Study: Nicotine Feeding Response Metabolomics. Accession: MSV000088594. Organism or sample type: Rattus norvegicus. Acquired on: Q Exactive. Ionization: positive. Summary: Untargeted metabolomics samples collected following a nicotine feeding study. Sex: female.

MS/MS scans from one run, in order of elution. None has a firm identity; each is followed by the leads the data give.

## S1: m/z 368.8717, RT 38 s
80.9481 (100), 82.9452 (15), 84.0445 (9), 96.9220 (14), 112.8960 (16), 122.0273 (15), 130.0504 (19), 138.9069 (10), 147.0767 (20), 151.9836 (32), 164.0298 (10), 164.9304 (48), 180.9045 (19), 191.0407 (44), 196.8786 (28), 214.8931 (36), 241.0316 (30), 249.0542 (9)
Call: Low-mass fragments fit 147.0767 C5H11N2O3+, 130.0504 C5H8NO3+, 84.0445 C4H6NO+. Formula: undetermined. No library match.

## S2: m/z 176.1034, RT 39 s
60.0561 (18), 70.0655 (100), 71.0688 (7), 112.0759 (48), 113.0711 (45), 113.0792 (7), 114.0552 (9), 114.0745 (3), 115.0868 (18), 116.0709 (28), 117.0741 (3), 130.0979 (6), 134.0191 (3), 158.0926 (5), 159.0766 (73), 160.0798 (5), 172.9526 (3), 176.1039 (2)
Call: [M+H]+ of C6H13N3O3, probably Citrulline, NC(=O)NCCCC(N)C(=O)O. Likely class: Carboxylic acids and derivatives. (p = 0.86).
Fragment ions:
- 70.0655: C4H8N+ loss of C2H6N2O3
- 113.0711: C5H9N2O+ loss of CH5NO2
- 114.0552: C5H8NO2+ loss of CH6N2O
- 115.0868: C5H11N2O+ loss of CH3NO2
- 116.0709: C5H10NO2+ from *CCCC(N)C(=O)O
- 130.0979: C5H12N3O+ loss of CH2O2
- 158.0926: C6H12N3O2+ loss of H2O
- 159.0766: C6H11N2O3+ loss of NH3
- 176.1039: C6H14N3O3+ precursor
Candidates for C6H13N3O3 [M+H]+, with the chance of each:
- Citrulline, NC(=O)NCCCC(N)C(=O)O 0.86
- other 0.14

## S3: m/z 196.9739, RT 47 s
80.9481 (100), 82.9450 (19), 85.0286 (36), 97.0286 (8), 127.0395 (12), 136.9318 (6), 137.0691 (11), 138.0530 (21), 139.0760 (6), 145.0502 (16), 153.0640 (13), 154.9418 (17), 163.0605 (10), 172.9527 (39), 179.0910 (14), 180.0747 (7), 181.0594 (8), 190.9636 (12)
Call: Formula: undetermined. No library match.

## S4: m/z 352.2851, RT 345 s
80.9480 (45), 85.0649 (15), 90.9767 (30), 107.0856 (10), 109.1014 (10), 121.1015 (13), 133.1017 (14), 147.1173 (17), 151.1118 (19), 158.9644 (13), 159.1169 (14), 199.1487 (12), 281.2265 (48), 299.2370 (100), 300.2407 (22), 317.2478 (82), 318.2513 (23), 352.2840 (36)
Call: Ion C21H38NO3+, likely [M+NH4]+ of C21H34O3; structure open. (p = 0.88).
Fragment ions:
- 85.0649: C5H9O+
- 107.0856: C8H11+
- 109.1014: C8H13+
- 121.1015: C9H13+
- 133.1017: C10H13+
- 147.1173: C11H15+
- 151.1118: C10H15O+
- 159.1169: C12H15+ loss of C9H23NO3
- 281.2265: C21H29+ loss of H9NO3
- 299.2370: C21H31O+ loss of 2 H2O + NH3
- 317.2478: C21H33O2+ loss of H2O + NH3
- 352.2840: C21H38NO3+ precursor
Candidates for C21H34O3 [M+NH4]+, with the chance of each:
- 5alpha-pregnan-3alpha,11beta-diol-20-one, CC(=O)C1CCC2C3CCC4CC(O)CCC4(C)C3C(O)CC12C 0.14
- CC(=O)C1CCC2C3CC(O)C4CC(O)CCC4(C)C3CCC12C 0.10
- 3alpha,12alpha-Dihydroxy-5beta-pregnan-20-one, CC(=O)C1CCC2C3CCC4CC(O)CCC4(C)C3CC(O)C12C 0.04
- CC(=O)C1(O)CCC2C3CCC4CC(O)CCC4(C)C3CCC21C 0.04
- other 0.68

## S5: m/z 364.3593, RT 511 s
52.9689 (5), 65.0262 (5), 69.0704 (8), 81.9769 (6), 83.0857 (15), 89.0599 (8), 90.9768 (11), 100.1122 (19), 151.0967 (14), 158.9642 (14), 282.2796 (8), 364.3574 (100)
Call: Composition C24H46NO+; not identified further. A better scan would help confirm this.

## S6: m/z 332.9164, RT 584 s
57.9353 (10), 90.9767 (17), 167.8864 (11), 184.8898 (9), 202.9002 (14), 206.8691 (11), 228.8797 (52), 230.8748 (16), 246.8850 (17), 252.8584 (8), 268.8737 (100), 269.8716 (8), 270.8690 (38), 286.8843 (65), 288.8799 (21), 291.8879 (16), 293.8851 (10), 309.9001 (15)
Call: Likely inorganic or metal-containing ion. (p = 0.80)
